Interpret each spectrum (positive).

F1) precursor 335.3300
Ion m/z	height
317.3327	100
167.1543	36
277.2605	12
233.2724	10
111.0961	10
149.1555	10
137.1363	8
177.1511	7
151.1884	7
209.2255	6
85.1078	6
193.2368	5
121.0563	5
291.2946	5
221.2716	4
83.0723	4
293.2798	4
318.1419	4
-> Composition C23H43O+; not identified further. This scan alone may not settle the call. Some main peaks are unassigned, so the spectrum may be mixed. Retention time: 39.3 min.

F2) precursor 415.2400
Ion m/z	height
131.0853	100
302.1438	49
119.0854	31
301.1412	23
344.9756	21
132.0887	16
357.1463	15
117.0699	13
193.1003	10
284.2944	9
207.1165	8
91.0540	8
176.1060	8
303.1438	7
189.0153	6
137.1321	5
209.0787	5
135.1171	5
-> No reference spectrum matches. Formula: undetermined. Small ions: 137.1321 C10H17+, 131.0853 C10H11+, 119.0854 C9H11+, 117.0699 C9H9+, 91.0540 C7H7+. Retention time: 39.4 min.

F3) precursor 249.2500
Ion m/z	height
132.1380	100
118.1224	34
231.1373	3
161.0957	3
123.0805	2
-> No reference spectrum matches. Formula: undetermined. Retention time: 39.4 min.

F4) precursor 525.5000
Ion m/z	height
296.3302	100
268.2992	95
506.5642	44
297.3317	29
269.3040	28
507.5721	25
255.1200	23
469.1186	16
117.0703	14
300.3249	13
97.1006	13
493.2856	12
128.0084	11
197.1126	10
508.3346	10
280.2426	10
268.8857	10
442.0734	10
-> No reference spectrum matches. Formula: undetermined. Small ions: 117.0703 C9H9+, 97.1006 C7H13+. Retention time: 39.5 min.

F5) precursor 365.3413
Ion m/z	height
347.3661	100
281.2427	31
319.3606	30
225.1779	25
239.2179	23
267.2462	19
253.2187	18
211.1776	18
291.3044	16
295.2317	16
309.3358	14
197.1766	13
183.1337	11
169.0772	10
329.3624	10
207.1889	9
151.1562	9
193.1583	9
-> Composition C24H45O2+; not identified further. This scan alone may not settle the call. Some main peaks are unassigned, so the spectrum may be mixed. Retention time: 39.5 min.

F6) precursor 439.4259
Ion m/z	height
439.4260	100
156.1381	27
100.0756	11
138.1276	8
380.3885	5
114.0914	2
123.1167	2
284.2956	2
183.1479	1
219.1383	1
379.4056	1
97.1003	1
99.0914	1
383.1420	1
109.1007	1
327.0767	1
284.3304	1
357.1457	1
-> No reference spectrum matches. Formula candidates: C27H55N2O2+, score 0.74. If right, neutral C27H54N2O2, [M+H]+. If C27H55N2O2+: main product ions: 380.3885 C25H50NO+, 284.2956 C18H38NO+, 156.1381 C9H18NO+, 138.1276 C9H16N+, 123.1167 C9H15+, 114.0914 C6H12NO+, 100.0756 C5H10NO+. Retention time: 39.6 min.

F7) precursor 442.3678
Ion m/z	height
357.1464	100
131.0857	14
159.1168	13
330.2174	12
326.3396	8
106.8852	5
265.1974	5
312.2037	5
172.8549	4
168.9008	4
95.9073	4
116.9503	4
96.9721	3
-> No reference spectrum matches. Formula: undetermined. Small ions: 159.1168 C12H15+, 131.0857 C10H11+. Retention time: 39.7 min.

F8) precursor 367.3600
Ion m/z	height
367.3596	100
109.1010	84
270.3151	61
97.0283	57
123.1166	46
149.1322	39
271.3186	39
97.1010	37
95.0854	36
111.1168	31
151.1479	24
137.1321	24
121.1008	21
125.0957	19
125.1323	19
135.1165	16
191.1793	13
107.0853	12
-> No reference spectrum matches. Formula: undetermined. Small ions: 151.1479 C11H19+, 149.1322 C11H17+, 137.1321 C10H17+, 135.1165 C10H15+, 125.1323 C9H17+, 123.1166 C9H15+, 121.1008 C9H13+, 111.1168 C8H15+, 109.1010 C8H13+, 107.0853 C8H11+, 97.1010 C7H13+, 95.0854 C7H11+. Retention time: 39.9 min.

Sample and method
Organism or sample type: Homo sapiens
Mass spectrometer: LTQ Orbitrap Velos
Preparation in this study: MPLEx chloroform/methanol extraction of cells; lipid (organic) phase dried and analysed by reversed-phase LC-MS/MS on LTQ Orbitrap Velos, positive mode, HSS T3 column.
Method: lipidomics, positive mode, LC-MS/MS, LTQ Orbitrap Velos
Extract: MPLEx chloroform/methanol, lipid phase
Treatment: mock infection
Material: primary human airway epithelial cells
Time: 48 h
Title: Primary human airway epithelial cells lipidome response to an icMERS coronavirus
Keywords: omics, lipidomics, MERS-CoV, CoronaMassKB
